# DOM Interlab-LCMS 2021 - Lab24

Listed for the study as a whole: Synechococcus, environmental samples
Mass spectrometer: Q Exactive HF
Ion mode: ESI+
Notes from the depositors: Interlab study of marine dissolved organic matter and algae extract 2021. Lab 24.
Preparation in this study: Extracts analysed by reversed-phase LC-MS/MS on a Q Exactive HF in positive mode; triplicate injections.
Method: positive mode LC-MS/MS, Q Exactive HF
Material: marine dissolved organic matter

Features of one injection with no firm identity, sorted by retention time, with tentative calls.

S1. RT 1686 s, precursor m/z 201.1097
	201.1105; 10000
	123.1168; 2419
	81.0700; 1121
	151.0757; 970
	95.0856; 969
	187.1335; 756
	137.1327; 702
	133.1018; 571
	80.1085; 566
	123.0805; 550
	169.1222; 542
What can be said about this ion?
Ion formula probably C8H18NaO4+. This scan alone may not settle the call.

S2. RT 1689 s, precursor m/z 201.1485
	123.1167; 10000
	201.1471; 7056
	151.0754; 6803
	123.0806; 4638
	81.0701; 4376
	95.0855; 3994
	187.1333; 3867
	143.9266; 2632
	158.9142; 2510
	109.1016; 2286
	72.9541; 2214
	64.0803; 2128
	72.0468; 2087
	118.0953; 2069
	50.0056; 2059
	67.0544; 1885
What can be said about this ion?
C11H21O3+; most likely C11H20O3 as [M+H]+. No structure assigned. Estimated probability 0.82.
Peaks: 201.1471 = C11H21O3+ precursor; 187.1333 = C10H19O3+ (loss of CH2); 123.1167 = C9H15+ (loss of C2H6O3); 123.0806 = C8H11O+ (loss of C3H10O2); 109.1016 = C8H13+ (loss of C3H8O3); 95.0855 = C7H11+; 81.0701 = C6H9+; 67.0544 = C5H7+

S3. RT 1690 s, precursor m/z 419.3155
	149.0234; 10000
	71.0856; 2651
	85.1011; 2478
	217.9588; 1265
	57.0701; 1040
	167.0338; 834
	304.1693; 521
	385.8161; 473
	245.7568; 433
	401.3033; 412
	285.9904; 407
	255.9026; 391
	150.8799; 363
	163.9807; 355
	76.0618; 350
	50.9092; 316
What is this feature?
Tentative formulas, best first: C26H43O4+, score 0.91. Top candidate: [M+H]+ of C26H42O4. Assuming C26H43O4+: fragment formulas: 167.0338 C8H7O4+, 149.0234 C8H5O3+, 85.1011 C6H13+, 71.0856 C5H11+, 57.0701 C4H9+. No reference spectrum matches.

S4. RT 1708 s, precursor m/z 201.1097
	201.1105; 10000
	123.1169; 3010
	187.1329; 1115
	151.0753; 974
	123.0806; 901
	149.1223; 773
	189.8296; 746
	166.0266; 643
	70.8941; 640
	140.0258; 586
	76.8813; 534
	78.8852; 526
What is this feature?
Ion formula probably C8H18NaO4+. This spectrum alone may not be enough to confirm it.

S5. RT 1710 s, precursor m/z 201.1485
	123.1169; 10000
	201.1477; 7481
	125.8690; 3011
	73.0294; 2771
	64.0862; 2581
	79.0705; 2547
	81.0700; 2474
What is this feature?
C11H21O3+; most likely C11H20O3 as [M+H]+. No structure assigned. This scan alone may not settle the call. Estimated probability 0.81.
Peaks: 201.1477 = C11H21O3+ precursor; 123.1169 = C9H15+ (loss of C2H6O3); 81.0700 = C6H9+; 73.0294 = C3H5O2+

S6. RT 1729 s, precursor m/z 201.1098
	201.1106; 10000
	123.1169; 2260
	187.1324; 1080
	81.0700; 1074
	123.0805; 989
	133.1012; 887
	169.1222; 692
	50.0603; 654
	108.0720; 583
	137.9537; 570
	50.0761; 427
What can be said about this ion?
Ion formula probably C8H18NaO4+.

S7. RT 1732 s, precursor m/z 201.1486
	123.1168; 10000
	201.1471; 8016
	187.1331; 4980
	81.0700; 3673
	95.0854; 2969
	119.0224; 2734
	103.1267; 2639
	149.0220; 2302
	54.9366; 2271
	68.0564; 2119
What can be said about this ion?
C11H21O3+; most likely C11H20O3 as [M+H]+. No structure assigned. Estimated probability 0.84.
Peaks: 201.1471 = C11H21O3+ precursor; 187.1331 = C10H19O3+ (loss of CH2); 123.1168 = C9H15+ (loss of C2H6O3); 95.0854 = C7H11+; 81.0700 = C6H9+

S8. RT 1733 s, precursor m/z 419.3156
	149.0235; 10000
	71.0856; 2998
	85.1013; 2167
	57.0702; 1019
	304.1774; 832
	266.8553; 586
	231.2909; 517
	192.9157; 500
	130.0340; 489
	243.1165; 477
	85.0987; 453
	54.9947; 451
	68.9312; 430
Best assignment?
Tentative formulas, best first: C26H43O4+, score 0.77. Top candidate: [M+H]+ of C26H42O4. Assuming C26H43O4+: fragment formulas: 149.0235 C8H5O3+, 85.1013 C6H13+, 71.0856 C5H11+, 57.0702 C4H9+. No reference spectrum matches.

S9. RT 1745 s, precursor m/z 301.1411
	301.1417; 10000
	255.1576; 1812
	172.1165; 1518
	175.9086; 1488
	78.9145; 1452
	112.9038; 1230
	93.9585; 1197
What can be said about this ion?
Ion formula C16H22NaO4+; adduct and structure open. This ion alone may not settle the call.

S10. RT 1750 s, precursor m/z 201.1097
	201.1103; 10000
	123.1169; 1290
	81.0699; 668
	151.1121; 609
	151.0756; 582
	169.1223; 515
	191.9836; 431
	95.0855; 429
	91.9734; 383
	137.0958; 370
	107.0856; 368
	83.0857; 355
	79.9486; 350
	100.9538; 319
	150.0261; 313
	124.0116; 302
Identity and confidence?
No formula scored well. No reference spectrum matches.

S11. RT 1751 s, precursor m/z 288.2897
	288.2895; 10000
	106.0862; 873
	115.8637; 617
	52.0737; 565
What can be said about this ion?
Ion formula C17H38NO2+; adduct and structure open.

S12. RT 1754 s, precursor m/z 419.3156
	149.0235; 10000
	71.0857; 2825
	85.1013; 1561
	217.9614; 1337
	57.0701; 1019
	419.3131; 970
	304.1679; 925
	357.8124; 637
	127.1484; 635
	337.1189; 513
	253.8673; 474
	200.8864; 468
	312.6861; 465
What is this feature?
Tentative formulas, best first: C26H43O4+, score 0.82. Assuming C26H43O4+: main product ions: 149.0235 C8H5O3+, 127.1484 C9H19+, 85.1013 C6H13+, 71.0857 C5H11+, 57.0701 C4H9+. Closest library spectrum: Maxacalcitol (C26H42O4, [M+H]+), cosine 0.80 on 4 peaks; too weak to name it.

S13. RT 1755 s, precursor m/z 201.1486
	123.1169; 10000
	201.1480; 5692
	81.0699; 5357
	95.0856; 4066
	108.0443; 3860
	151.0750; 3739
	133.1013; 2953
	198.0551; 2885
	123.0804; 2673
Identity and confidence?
C11H21O3+; most likely C11H20O3 as [M+H]+. No structure assigned. Estimated probability 0.82.
Peaks: 201.1480 = C11H21O3+ precursor; 133.1013 = C10H13+ (loss of CH8O3); 123.1169 = C9H15+ (loss of C2H6O3); 123.0804 = C8H11O+ (loss of C3H10O2); 95.0856 = C7H11+; 81.0699 = C6H9+

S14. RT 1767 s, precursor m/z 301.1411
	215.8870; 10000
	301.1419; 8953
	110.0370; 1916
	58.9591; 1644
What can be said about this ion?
Ion formula C16H22NaO4+; adduct and structure open. This ion alone may not settle the call.

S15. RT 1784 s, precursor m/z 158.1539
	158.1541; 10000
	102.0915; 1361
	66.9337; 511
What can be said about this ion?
C9H20NO+; most likely C9H19NO as [M+H]+. No structure assigned. This scan alone may not settle the call. Estimated probability 0.87.
Peaks: 158.1541 = C9H20NO+ precursor; 102.0915 = C5H12NO+ (loss of C4H8)
